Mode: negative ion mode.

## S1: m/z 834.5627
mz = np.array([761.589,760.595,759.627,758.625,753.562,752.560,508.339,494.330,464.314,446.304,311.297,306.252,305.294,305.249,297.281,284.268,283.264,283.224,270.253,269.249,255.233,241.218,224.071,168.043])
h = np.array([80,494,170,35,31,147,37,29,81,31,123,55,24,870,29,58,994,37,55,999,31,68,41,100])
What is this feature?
Tentative composition C45H82NNaO9P-. The spectrum may be mixed. RT = 953 s CE 30.

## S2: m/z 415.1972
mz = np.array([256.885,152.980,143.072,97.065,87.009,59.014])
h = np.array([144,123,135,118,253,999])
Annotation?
Tentative composition C20H31O9-. (p = 0.71) The spectrum may be mixed. RT = 952 s CE 30.

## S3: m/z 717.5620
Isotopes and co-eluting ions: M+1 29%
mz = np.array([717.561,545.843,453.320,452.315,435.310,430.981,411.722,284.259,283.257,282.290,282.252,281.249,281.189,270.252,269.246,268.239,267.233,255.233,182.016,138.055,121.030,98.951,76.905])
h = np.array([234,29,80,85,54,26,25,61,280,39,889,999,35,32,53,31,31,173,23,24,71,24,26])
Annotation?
Probably PE O-35:1, C40H80NO7P, as [M-H]-. The selected precursor is its M+1 isotope peak. (p = 0.89). RT = 951 s CE 30.

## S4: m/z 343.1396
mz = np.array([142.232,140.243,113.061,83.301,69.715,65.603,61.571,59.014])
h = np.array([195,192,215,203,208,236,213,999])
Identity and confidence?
The ion is C16H23O8-. The spectrum may be mixed. RT = 953 s CE 30.

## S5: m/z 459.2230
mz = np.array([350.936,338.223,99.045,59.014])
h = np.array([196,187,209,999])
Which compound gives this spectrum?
Tentative composition C22H35O10-. This scan alone may not settle the call. (p = 0.84) The spectrum may be mixed. RT = 953 s CE 30.

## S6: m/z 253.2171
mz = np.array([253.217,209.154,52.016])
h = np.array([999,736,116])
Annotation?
The ion is C16H29O2-. This scan alone may not settle the call. (p = 0.98) The spectrum may be mixed. RT = 953 s CE 30.

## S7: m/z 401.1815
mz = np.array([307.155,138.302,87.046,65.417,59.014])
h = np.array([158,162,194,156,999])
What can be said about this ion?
The ion is C19H29O9-. (p = 0.94) The spectrum may be mixed. RT = 953 s CE 30.

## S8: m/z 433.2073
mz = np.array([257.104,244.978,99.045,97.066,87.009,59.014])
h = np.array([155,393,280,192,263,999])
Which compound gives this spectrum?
Tentative composition C20H33O10-. This scan alone may not settle the call. (p = 0.89) The spectrum may be mixed. RT = 952 s CE 30.

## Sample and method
Organism or sample type: Caenorhabditis elegans
Mass spectrometer: Thermo Orbitrap ID-X Tribrid
Study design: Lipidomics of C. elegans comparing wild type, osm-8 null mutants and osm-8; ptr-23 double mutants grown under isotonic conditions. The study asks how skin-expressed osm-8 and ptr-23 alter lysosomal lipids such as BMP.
Material: whole worms (day 1 adults)
Method: negative mode lipidomics, C18
Medium: NGM plates with OP50, 51 mM NaCl
Time: day 1 adult
Genotype: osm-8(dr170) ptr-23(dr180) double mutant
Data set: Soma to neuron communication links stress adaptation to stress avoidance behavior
